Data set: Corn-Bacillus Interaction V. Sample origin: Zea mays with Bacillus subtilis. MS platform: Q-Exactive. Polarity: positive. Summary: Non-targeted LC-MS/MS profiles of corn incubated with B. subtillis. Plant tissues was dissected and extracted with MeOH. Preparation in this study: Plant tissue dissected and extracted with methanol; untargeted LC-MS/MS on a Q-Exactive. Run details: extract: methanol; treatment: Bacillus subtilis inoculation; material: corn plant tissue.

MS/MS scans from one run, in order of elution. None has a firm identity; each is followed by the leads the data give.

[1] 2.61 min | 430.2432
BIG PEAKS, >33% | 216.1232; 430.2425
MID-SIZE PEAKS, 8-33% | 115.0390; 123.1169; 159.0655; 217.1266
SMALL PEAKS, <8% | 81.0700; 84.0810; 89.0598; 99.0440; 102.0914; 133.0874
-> Likely COC(=O)CCC(=O)OCCN1C(C)(C)CC(OC(=O)CCC(=O)OC)CC1(C)C (C21H35NO8, [M+H]+). Class: Carboxylic acids and derivatives.
Chance of each structure for C21H35NO8 [M+H]+: 0.77 COC(=O)CCC(=O)OCCN1C(C)(C)CC(OC(=O)CCC(=O)OC)CC1(C)C | 0.23 something else

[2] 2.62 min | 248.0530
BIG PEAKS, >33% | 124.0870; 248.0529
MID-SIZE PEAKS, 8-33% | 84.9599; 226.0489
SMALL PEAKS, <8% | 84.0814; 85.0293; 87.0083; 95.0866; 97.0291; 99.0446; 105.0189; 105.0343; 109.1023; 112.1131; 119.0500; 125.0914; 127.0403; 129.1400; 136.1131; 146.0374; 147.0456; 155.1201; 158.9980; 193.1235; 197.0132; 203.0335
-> Composition C10H11NNaO5+; not identified further. This ion alone may not settle the call.

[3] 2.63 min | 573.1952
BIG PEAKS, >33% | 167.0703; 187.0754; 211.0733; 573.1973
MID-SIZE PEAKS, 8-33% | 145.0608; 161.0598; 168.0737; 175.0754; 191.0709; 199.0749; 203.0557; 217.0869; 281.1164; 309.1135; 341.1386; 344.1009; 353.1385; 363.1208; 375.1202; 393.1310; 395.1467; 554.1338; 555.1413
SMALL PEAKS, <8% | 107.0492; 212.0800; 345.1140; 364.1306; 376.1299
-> Neutral losses: C6H12O6 to 393.1310. C27H34NaO12+; most likely C27H34O12 as [M+Na]+. No structure assigned. Class: 2-arylbenzofuran flavonoids.
Chance of each structure for C27H34O12 [M+Na]+: 0.11 COc1cc(C2Oc3c(OC)cc(C=CCOC4OC(CO)C(O)C(O)C4O)cc3C2CO)cc(OC)c1O (in silico) | 0.89 something else

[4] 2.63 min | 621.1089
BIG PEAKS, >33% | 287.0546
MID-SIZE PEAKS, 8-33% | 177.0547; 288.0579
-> C27H25O17+; most likely C27H25O17 as [M]+. No structure assigned. Class: Flavonoids.
Chance of each structure for C27H25O17 [M]+: 0.09 Cyanidin 3-(3'',6''-dimalonylglucoside), O=C(O)CC(=O)OCC1OC(Oc2cc3c(O)cc(O)cc3[o+]c2-c2ccc(O)c(O)c2)C(O)C(OC(=O)CC(=O)O)C1O | 0.07 O=C(O)CC(=O)OC1OC(CO)C(Oc2cc3c(O)cc(O)cc3[o+]c2-c2ccc(O)c(O)c2)C(O)C1OC(=O)CC(=O)O | 0.84 something else

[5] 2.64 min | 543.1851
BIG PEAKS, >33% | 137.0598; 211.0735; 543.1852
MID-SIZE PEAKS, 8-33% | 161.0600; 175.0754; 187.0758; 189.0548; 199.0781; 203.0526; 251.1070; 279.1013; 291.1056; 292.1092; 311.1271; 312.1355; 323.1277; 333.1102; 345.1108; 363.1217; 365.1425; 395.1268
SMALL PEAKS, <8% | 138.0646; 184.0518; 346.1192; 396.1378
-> Neutral losses: C6H12O6 to 363.1217. [M+Na]+ of C26H32O11; a weak lead is COc1cc(C2Oc3c(OC)cc(C=CCOC4OC(CO)C(O)C(O)C4O)cc3C2CO)ccc1O or something close to it. Class: 2-arylbenzofuran flavonoids.
Chance of each structure for C26H32O11 [M+Na]+: 0.35 COc1cc(C2Oc3c(OC)cc(C=CCOC4OC(CO)C(O)C(O)C4O)cc3C2CO)ccc1O | 0.08 Dehydrodiconiferyl alcohol 4-O-beta-D-glucopyranoside, COc1cc(C2Oc3c(OC)cc(C=CCO)cc3C2CO)ccc1OC1OC(CO)C(O)C(O)C1O | 0.57 something else

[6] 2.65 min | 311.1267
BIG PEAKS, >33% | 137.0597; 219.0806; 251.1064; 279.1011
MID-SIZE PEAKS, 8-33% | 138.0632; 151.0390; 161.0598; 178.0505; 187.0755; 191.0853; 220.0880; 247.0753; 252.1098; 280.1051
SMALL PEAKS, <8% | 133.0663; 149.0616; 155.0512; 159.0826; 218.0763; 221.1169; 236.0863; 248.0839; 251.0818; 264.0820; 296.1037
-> Neutral losses: CH4O to 279.1011, C2H4O2 to 251.1064. Ion formula probably C19H19O4+. This scan alone may not settle the call.

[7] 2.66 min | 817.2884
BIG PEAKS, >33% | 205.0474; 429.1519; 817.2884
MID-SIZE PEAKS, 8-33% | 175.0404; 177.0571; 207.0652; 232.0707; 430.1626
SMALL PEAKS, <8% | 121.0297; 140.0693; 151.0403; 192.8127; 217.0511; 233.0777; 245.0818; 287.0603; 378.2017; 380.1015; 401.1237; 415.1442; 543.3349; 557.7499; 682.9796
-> C38H50NaO18+; most likely C38H50O18 as [M+Na]+. No structure assigned.
Chance of each structure for C38H50O18 [M+Na]+: 0.12 COc1cc(C(O)C(CO)Oc2c(OC)cc(C(O)C(CO)Oc3c(OC)cc(C=CCO)cc3OC)cc2OC)ccc1OC1OC(CO)C(O)C(O)C1O (in silico) | 0.88 something else

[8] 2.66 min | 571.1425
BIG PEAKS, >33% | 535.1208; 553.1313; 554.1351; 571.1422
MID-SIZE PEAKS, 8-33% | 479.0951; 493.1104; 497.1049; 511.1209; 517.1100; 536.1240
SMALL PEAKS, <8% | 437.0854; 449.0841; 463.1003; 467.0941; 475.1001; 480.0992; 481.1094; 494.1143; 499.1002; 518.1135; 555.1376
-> Neutral losses: H2O to 553.1313, 2 H2O to 535.1208, 3 H2O to 517.1100. [M+Na]+ of C26H28O13; a weak lead is Chrysin 6-C-glucoside 8-C-arabinoside, O=c1cc(-c2ccccc2)oc2c(C3OCC(O)C(O)C3O)c(O)c(C3OC(CO)C(O)C(O)C3O)c(O)c12 or something close to it. Class: Flavonoids.

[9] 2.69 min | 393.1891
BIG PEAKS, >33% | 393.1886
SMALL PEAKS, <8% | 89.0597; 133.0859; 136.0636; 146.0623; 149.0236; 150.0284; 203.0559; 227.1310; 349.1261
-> Ion formula probably C21H29O7+. This scan alone may not settle the call.

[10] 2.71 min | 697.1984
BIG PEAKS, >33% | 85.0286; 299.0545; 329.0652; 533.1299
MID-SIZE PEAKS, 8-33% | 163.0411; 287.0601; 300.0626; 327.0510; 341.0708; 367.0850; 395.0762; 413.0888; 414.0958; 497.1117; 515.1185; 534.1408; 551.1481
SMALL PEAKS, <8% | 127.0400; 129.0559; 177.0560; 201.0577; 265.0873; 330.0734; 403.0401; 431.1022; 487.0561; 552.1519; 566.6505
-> Ion formula probably C31H37O18+.

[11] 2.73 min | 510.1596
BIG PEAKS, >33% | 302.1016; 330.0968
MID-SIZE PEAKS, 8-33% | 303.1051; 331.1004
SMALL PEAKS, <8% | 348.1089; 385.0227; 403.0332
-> Neutral losses: C6H12O6 to 330.0968. C23H28NO12+; most likely C23H27NO12 as [M+H]+. No structure assigned.

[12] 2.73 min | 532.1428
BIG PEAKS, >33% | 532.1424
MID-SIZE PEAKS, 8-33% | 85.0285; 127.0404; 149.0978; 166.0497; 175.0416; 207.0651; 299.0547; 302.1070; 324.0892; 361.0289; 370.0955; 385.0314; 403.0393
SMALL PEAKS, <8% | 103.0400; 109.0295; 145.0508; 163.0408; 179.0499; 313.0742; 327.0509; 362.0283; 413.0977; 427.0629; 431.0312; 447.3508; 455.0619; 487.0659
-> Ion formula probably C23H27NNaO12+. This ion alone may not settle the call.

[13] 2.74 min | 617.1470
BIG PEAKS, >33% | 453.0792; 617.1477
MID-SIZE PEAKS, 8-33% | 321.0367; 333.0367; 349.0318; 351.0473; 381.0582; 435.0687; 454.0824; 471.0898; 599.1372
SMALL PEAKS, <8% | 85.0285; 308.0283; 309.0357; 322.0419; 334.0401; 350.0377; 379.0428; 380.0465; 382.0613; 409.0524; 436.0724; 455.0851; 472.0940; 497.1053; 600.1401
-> Neutral losses: H2O to 599.1372, C6H10O4 to 471.0898. Likely 2''-O-rhamnosylisoorietin, CC1OC(OC2C(c3c(O)cc4oc(-c5ccc(O)c(O)c5)cc(=O)c4c3O)OC(CO)C(O)C2O)C(O)C(O)C1O or a close isomer (C27H30O15, [M+Na]+).
Chance of each structure for C27H30O15 [M+Na]+: 0.33 2''-O-rhamnosylisoorietin, CC1OC(OC2C(c3c(O)cc4oc(-c5ccc(O)c(O)c5)cc(=O)c4c3O)OC(CO)C(O)C2O)C(O)C(O)C1O | 0.04 Orientin 2''-O-rhamnoside, CC1OC(OC2C(c3c(O)cc(O)c4c(=O)cc(-c5ccc(O)c(O)c5)oc34)OC(CO)C(O)C2O)C(O)C(O)C1O | 0.63 something else

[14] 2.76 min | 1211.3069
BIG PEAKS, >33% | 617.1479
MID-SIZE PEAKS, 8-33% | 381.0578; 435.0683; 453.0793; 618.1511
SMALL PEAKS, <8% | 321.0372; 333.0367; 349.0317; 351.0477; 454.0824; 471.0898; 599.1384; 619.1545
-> Composition C54H60NaO30+; not identified further. Some main peaks are unassigned, so the spectrum may be mixed.

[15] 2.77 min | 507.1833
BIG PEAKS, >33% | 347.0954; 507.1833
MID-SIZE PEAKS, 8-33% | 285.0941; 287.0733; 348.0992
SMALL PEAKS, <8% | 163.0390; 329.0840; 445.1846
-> Ion formula probably C23H32NaO11+.
